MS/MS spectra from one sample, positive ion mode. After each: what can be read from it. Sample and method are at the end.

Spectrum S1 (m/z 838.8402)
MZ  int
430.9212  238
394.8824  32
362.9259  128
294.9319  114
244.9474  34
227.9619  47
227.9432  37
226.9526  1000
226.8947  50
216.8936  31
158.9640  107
Likely salt cluster ion: C12H8O20F6Na11+. RT = 10.2 min

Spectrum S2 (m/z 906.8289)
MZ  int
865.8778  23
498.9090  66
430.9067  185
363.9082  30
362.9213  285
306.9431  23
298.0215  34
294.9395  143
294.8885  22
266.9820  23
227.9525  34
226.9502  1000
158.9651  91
Likely salt cluster ion: C13H13O26Na14+. RT = 11.4 min

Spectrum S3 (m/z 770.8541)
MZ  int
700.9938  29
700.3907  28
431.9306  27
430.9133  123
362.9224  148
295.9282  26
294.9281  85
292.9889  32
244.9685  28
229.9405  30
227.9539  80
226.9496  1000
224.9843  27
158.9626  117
Likely salt cluster ion: C11H7O18F6Na10+. This scan alone may not settle the call. RT = 10.6 min

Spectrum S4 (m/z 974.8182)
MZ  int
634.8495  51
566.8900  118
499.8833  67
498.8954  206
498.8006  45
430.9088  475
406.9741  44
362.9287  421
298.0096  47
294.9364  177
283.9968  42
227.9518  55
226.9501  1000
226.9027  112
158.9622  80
Likely salt cluster ion: C14H14O28Na15+. RT = 11.5 min

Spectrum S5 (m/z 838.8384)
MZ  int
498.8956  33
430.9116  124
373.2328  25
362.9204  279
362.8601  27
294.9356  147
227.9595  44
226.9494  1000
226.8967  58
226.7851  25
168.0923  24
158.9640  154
Likely salt cluster ion: C12H8O20F6Na11+. RT = 10.8 min

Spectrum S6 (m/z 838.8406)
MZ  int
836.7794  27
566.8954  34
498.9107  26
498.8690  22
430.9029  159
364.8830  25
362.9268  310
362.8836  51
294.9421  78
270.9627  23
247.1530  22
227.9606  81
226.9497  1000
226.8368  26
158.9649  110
Likely salt cluster ion: C12H8O20F6Na11+. RT = 10.7 min

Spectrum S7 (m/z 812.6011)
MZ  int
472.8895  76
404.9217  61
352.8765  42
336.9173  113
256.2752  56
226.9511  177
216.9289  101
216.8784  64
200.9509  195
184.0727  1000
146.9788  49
Tentative composition C44H86NNaO8P+. What was isolated is the M+2 isotope of that ion. RT = 9.2 min

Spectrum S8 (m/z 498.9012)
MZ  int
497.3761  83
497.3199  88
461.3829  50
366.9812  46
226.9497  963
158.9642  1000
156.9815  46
Reads as inorganic or metal-containing ion. RT = 9.9 min

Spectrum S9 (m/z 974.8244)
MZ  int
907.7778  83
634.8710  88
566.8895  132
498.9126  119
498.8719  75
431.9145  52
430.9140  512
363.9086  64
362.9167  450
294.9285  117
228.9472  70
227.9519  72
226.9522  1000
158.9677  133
Tentative composition C63H108NO6+. This scan alone may not settle the call. Much of the strong signal is not assigned to this ion. RT = 10.7 min

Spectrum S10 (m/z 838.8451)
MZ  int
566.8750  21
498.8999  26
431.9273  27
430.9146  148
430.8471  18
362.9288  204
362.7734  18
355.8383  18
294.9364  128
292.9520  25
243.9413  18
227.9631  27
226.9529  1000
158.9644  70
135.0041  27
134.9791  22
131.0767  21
Likely salt cluster ion: C12H8O20F6Na11+. RT = 11.9 min

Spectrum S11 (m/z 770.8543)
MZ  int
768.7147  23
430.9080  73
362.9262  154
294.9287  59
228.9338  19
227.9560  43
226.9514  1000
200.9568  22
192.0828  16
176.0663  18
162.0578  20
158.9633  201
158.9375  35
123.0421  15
Likely salt cluster ion: C11H7O18F6Na10+. This scan alone may not settle the call. RT = 11.2 min

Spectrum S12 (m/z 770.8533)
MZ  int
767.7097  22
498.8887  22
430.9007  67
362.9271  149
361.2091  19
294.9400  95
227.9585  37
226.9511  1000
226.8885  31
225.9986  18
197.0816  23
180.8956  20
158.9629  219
Likely salt cluster ion: C11H7O18F6Na10+. RT = 10.6 min

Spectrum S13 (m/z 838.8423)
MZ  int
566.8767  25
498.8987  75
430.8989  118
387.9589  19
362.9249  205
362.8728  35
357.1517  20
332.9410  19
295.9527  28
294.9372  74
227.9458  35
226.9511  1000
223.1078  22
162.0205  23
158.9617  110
Likely salt cluster ion: C12H8O20F6Na11+. RT = 11.4 min

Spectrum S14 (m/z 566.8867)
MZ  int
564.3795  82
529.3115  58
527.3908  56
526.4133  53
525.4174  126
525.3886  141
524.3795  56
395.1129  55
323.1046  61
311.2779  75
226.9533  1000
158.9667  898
Reads as inorganic or metal-containing ion. This scan alone may not settle the call. RT = 9.8 min

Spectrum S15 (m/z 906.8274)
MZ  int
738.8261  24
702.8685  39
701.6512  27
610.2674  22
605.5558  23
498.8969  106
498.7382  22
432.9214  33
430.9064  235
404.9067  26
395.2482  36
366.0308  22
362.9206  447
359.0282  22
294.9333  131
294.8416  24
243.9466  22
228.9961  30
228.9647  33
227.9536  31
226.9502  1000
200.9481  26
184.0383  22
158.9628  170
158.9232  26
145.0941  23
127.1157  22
Likely salt cluster ion: C13H13O26Na14+. RT = 11.9 min

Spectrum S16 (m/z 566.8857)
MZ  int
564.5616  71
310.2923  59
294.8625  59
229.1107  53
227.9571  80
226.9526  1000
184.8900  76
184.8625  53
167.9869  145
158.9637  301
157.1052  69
Likely salt cluster ion: C8O8F12Na5+. RT = 9.0 min

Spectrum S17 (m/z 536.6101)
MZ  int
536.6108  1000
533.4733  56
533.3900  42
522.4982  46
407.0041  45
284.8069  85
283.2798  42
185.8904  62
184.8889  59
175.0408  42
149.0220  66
Tentative composition C37H78N+. This scan alone may not settle the call. RT = 8.9 min

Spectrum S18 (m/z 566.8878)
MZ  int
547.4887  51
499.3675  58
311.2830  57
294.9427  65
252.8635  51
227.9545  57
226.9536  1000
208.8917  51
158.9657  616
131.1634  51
Reads as inorganic or metal-containing ion. RT = 9.2 min

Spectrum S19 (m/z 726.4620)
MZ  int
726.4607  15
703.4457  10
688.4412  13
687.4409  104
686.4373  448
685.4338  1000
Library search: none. Formula candidates: C35H68NO14+, score 0.12. RT = 9.8 min

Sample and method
Source given for the study: animalia
Mass spectrometer: maXis
Preparation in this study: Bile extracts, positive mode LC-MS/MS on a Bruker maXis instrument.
Method: positive mode LC-MS/MS, maXis
Material: bile
Study: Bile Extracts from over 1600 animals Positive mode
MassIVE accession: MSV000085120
